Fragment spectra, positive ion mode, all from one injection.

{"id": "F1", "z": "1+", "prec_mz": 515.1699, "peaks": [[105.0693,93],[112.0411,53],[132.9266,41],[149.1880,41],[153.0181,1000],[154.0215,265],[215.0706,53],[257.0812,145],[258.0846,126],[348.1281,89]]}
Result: Fragments with one fitting formula: 105.0693 C8H9+. Formula candidates: C22H31N2O10S+ (83% of fragment height). Elutes at 630 s.

{"id": "F2", "z": "1+", "prec_mz": 498.2849, "peaks": [[89.0594,154],[112.9070,42],[133.0859,159],[165.0191,54],[183.0289,121,"C8H7O5+"],[195.1234,52],[228.9937,47],[269.0814,1000,"C16H13O4+"]]}
Result: Ion formula probably C29H40NO6+. Estimated probability 0.74. Elutes at 631 s.

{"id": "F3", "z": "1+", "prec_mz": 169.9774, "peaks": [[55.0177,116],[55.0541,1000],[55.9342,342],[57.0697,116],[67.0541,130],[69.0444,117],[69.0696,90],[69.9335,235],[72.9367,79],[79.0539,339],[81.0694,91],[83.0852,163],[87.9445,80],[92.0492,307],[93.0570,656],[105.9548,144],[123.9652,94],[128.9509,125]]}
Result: No annotation. Elutes at 633 s.

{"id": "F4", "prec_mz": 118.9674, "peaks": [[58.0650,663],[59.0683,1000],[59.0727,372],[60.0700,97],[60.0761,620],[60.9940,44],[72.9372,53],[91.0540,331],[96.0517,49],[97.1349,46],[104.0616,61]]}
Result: No confident match or formula. Elutes at 633 s.

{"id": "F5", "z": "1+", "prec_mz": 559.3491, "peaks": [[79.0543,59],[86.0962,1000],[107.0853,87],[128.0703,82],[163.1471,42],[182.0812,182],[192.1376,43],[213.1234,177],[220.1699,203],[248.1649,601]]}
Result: Fragments with one fitting formula: 128.0703 C6H10NO2+, 107.0853 C8H11+, 86.0962 C5H12N+, 79.0543 C6H7+. Formula candidates: C30H47N4O6+ (96% of fragment height). Elutes at 634 s.

{"id": "F6", "z": "1+", "prec_mz": 335.2577, "peaks": [[67.0544,884,"C5H7+"],[69.0701,179,"C5H9+"],[79.0545,430,"C6H7+"],[81.0702,1000,"C6H9+"],[91.0546,184,"C7H7+"],[93.0703,545,"C7H9+"],[95.0859,834,"C7H11+"],[105.0704,159,"C8H9+"],[107.0861,316,"C8H11+"],[109.1017,362,"C8H13+"],[119.0862,152,"C9H11+"],[121.1018,318,"C9H13+"],[123.1175,109,"C9H15+"],[131.0863,124],[133.1020,135],[135.1177,272],[145.1021,104],[149.1335,179]]}
Result: Tentatively the lipid MG 18:3 (C21H36O4, [M+H-H2O]+). Estimated probability 0.68. Elutes at 635 s.

{"id": "F7", "z": "1+", "prec_mz": 395.2217, "peaks": [[165.0182,878,"C8H5O4+"],[183.0288,1000],[269.0809,218,"C16H13O4+"],[291.1592,74,"C17H23O4+"]]}
Result: Ion C25H31O4+, likely [M+H]+ of C25H30O4; structure open. Likely class: Flavonoids. Estimated probability 0.88. Elutes at 636 s.

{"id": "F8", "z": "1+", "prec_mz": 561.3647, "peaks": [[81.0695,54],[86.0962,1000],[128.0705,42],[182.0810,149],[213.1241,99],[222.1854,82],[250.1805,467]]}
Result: Fragments with one fitting formula: 86.0962 C5H12N+, 81.0695 C6H9+. Formula candidates: C28H54N2O7P+ (100% of fragment height). Elutes at 642 s.

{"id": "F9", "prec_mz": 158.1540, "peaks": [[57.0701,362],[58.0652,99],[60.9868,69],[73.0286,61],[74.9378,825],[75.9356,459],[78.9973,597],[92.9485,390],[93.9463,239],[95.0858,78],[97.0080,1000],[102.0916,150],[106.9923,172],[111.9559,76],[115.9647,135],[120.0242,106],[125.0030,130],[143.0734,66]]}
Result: Ion formula probably C9H20NO+. Much of the strong signal is not assigned to this ion. Elutes at 642 s.

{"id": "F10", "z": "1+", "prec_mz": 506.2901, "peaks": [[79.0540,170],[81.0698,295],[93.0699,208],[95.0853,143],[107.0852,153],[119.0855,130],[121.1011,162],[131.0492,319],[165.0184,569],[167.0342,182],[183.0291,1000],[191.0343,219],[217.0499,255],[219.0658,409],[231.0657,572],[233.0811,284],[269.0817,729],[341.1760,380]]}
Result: Fragments with one fitting formula: 121.1011 C9H13+, 119.0855 C9H11+, 107.0852 C8H11+, 95.0853 C7H11+, 93.0699 C7H9+, 81.0698 C6H9+, 79.0540 C6H7+. Elutes at 649 s.

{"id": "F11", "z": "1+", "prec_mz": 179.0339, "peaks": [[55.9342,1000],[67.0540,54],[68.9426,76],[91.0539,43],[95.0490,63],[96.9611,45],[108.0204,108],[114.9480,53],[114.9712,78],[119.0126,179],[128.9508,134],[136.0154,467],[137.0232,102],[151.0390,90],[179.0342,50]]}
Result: Ion C9H7O4+, likely [M+H]+ of C9H6O4; structure open. Much of the strong signal is not assigned to this ion. Elutes at 650 s.

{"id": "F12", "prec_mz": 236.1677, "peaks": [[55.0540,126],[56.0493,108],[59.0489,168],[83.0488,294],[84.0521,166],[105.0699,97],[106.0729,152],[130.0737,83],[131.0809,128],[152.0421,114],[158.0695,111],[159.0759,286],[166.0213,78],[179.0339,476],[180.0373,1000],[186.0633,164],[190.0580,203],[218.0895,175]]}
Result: Fragments with one fitting formula: 59.0489 C3H7O+. Elutes at 650 s.

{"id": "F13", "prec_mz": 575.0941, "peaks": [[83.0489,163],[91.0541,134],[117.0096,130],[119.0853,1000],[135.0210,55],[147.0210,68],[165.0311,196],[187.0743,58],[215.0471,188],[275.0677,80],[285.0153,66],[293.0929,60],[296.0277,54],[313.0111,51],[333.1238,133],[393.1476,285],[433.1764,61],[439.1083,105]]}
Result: Fragments with one fitting formula: 119.0853 C9H11+, 91.0541 C7H7+, 83.0489 C5H7O+. Elutes at 650 s.

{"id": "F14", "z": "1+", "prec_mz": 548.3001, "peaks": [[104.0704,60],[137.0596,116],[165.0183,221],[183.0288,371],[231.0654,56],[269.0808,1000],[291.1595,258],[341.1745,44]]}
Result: Formula candidates: C33H42NO6+ (100% of fragment height); C25H46N3O8S+ (100% of fragment height). Under C33H42NO6+: fragments: 341.1745 C21H25O4+, 291.1595 C17H23O4+, 269.0808 C16H13O4+, 231.0654 C13H11O4+, 183.0288 C8H7O5+, 165.0183 C8H5O4+, 137.0596 C8H9O2+, 104.0704 C4H10NO2+. Elutes at 651 s.

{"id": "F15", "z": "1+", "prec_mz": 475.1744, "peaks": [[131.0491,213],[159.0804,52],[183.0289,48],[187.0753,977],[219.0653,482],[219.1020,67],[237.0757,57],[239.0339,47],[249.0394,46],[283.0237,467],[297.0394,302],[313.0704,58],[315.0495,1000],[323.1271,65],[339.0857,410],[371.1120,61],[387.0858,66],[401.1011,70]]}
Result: Formula candidates: C28H27O7+ (100% of fragment height). Under C28H27O7+: fragments: 401.1011 C24H17O6+, 387.0858 C23H15O6+, 371.1120 C20H19O7+, 339.0857 C19H15O6+, 323.1271 C20H19O4+, 315.0495 C16H11O7+, 313.0704 C17H13O6+, 297.0394 C16H9O6+, 249.0394 C12H9O6+, 237.0757 C12H13O5+, 219.1020 C13H15O3+, 219.0653 C12H11O4+, 187.0753 C12H11O2+, 183.0289 C8H7O5+, 159.0804 C11H11O+, 131.0491 C9H7O+. Elutes at 651 s.

{"id": "F16", "prec_mz": 171.1492, "peaks": [[53.9389,381],[55.0541,555,"C4H7+"],[57.0697,43,"C4H9+"],[70.9414,61],[72.0442,1000,"C3H6NO+ (C6H13N lost)"],[72.9367,45],[78.9967,154],[83.0852,162,"C6H11+ (C3H8N2O lost)"],[88.9522,130],[89.0707,198,"C3H9N2O+ (C6H10 lost)"],[97.0074,127],[100.1118,122,"C6H14N+ (C3H5NO lost)"]]}
Result: Ion C9H19N2O+, likely [M+H]+ of C9H18N2O; structure open. A better scan would help confirm this. Estimated probability 0.89. Elutes at 655 s.
Possible structures for C9H18N2O [M+H]+ (probability): 3-Cyclohexyl-1,1-dimethylurea, CN(C)C(=O)NC1CCCCC1, p=9%; N,N,4,4,6-pentamethyl-5,6-dihydro-1,3-oxazin-2-amine, CC1CC(C)(C)N=C(N(C)C)O1, p=8%; something else, p=83%

{"id": "F17", "z": "1+", "prec_mz": 542.2749, "peaks": [[89.0591,51],[147.0438,133,"C9H7O2+"],[165.0181,180,"C8H5O4+"],[183.0284,314,"C8H7O5+"],[269.0807,1000,"C16H13O4+"],[291.1596,217,"C17H23O4+"]]}
Result: Ion formula probably C30H40NO8+. Estimated probability 0.58. Elutes at 659 s.

{"id": "F18", "prec_mz": 525.1539, "peaks": [[91.0540,138,"C7H7+"],[165.0182,297,"C8H5O4+"],[170.1560,48],[183.0289,426,"C8H7O5+"],[257.0800,117,"C15H13O4+"],[269.0813,1000,"C16H13O4+"]]}
Result: Ion formula probably C31H25O8+. Estimated probability 0.87. Elutes at 663 s.

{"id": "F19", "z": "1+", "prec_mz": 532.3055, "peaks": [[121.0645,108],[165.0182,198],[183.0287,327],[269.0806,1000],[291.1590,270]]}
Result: Formula candidates: C33H42NO5+ (100% of fragment height). Under C33H42NO5+: fragments: 291.1590 C17H23O4+, 269.0806 C16H13O4+, 183.0287 C8H7O5+, 165.0182 C8H5O4+, 121.0645 C8H9O+. Elutes at 666 s.

{"id": "F20", "z": "1+", "prec_mz": 544.2903, "peaks": [[105.0696,73,"C8H9+"],[130.0500,58,"C5H8NO3+"],[139.0390,350,"C7H7O3+"],[148.0604,117,"C5H10NO4+"],[253.0863,161,"C16H13O3+"],[271.0970,1000,"C16H15O4+"],[397.2376,65,"C25H33O4+"]]}
Result: Ion formula probably C30H42NO8+. Estimated probability 0.69. Elutes at 668 s.
Possible structures for C30H41NO8 [M+H]+ (probability): CCOC1OC(C(=O)N(C)C2CCCCC2)=CC(c2coc3ccccc3c2=O)C1CCOCCOCCO, p=13%; something else, p=87%

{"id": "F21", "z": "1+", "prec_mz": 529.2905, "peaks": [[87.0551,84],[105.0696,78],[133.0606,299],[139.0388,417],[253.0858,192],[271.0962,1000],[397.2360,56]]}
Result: Formula candidates: C29H41N2O7+ (90% of fragment height). Under C29H41N2O7+: main product ions: 397.2360 C25H33O4+, 271.0962 C16H15O4+, 253.0858 C16H13O3+, 139.0388 C7H7O3+, 133.0606 C4H9N2O3+, 105.0696 C8H9+, 87.0551 C3H7N2O+. Elutes at 671 s.

{"id": "F22", "z": "1+", "prec_mz": 397.2376, "peaks": [[81.0698,43,"C6H9+"],[91.0541,203,"C7H7+"],[105.0697,119,"C8H9+"],[139.0391,1000,"C7H7O3+"],[253.0864,412,"C16H13O3+"],[271.0974,211]]}
Result: Ion formula probably C25H33O4+. Estimated probability 0.85. Elutes at 671 s.

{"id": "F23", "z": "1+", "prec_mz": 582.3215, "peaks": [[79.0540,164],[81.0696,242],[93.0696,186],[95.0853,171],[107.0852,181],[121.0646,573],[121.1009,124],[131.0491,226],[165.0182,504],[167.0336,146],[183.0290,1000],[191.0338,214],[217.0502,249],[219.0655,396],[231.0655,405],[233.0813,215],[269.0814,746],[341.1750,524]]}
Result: Formula candidates: C37H44NO5+ (95% of fragment height). Under C37H44NO5+: main product ions: 341.1750 C21H25O4+, 269.0814 C16H13O4+, 233.0813 C13H13O4+, 231.0655 C13H11O4+, 219.0655 C12H11O4+, 217.0502 C12H9O4+, 191.0338 C10H7O4+, 183.0290 C8H7O5+, 167.0336 C8H7O4+, 165.0182 C8H5O4+, 131.0491 C9H7O+, 121.1009 C9H13+, 121.0646 C8H9O+, 107.0852 C8H11+, 95.0853 C7H11+, 93.0696 C7H9+, 81.0696 C6H9+, 79.0540 C6H7+. Elutes at 675 s.

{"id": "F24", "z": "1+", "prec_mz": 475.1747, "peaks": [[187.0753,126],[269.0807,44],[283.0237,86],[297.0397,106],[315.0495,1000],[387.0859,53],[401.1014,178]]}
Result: Formula candidates: C28H27O7+ (100% of fragment height). Under C28H27O7+: fragment formulas: 401.1014 C24H17O6+, 387.0859 C23H15O6+, 315.0495 C16H11O7+, 297.0397 C16H9O6+, 269.0807 C16H13O4+, 187.0753 C12H11O2+. Elutes at 679 s.

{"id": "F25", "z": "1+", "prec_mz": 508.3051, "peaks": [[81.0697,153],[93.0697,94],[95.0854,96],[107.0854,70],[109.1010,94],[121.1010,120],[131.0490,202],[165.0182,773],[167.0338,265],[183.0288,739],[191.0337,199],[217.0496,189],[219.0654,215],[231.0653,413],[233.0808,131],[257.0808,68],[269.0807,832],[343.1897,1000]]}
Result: Formula candidates: C31H42NO5+ (100% of fragment height). Under C31H42NO5+: main product ions: 343.1897 C21H27O4+, 269.0807 C16H13O4+, 257.0808 C15H13O4+, 233.0808 C13H13O4+, 231.0653 C13H11O4+, 219.0654 C12H11O4+, 217.0496 C12H9O4+, 191.0337 C10H7O4+, 183.0288 C8H7O5+, 167.0338 C8H7O4+, 165.0182 C8H5O4+, 131.0490 C9H7O+, 121.1010 C9H13+, 109.1010 C8H13+, 107.0854 C8H11+, 95.0854 C7H11+, 93.0697 C7H9+, 81.0697 C6H9+. Elutes at 679 s.

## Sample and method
Sample origin: Piper
Instrument: Orbitrap ID-X
Preparation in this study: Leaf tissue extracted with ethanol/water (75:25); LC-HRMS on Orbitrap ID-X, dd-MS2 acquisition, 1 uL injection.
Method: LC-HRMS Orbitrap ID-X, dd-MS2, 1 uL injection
Material: leaf
Extract: ethanol/water 75:25
Dataset: Piper Plants LC-HRMS Screening
Accession: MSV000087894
